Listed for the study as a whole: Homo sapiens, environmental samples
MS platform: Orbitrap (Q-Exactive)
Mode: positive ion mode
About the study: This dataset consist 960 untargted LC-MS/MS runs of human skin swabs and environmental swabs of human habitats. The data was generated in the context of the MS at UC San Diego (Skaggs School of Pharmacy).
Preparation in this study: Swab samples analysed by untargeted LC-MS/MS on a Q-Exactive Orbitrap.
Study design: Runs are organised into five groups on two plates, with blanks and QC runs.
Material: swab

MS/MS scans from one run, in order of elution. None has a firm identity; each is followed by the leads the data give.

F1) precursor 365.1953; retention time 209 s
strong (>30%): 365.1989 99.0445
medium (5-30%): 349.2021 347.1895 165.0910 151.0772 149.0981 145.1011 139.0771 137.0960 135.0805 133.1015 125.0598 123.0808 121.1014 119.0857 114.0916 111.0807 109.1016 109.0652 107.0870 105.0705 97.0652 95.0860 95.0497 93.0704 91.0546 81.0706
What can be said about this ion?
Small ions: 145.1011 C11H13+, 123.0808 C8H11O+, 121.1014 C9H13+, 119.0857 C9H11+, 114.0916 C6H12NO+, 111.0807 C7H11O+, 109.1016 C8H13+, 109.0652 C7H9O+, 105.0705 C8H9+, 99.0445 C5H7O2+, 97.0652 C6H9O+, 95.0860 C7H11+, 95.0497 C6H7O+, 93.0704 C7H9+, 91.0546 C7H7+, 81.0706 C6H9+.

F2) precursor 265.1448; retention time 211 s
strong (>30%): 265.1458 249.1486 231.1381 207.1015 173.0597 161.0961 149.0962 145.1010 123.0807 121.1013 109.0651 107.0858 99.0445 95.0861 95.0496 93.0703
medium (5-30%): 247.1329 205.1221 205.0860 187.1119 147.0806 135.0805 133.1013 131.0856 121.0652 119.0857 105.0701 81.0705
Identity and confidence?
Small ions: 145.1010 C11H13+, 131.0856 C10H11+, 123.0807 C8H11O+, 121.1013 C9H13+, 121.0652 C8H9O+, 119.0857 C9H11+, 109.0651 C7H9O+, 107.0858 C8H11+, 105.0701 C8H9+, 99.0445 C5H7O2+, 95.0861 C7H11+, 95.0496 C6H7O+, 93.0703 C7H9+, 81.0705 C6H9+. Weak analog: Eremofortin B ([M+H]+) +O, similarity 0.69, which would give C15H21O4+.

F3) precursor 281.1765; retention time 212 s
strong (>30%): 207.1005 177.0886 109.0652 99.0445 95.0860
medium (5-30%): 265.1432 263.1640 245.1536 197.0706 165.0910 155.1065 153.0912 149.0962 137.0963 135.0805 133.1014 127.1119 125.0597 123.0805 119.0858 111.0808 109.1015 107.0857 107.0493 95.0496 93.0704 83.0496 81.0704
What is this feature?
Small ions: 119.0858 C9H11+, 111.0808 C7H11O+, 109.1015 C8H13+, 109.0652 C7H9O+, 107.0857 C8H11+, 107.0493 C7H7O+, 99.0445 C5H7O2+, 95.0860 C7H11+, 95.0496 C6H7O+, 93.0704 C7H9+, 83.0496 C5H7O+, 81.0704 C6H9+.
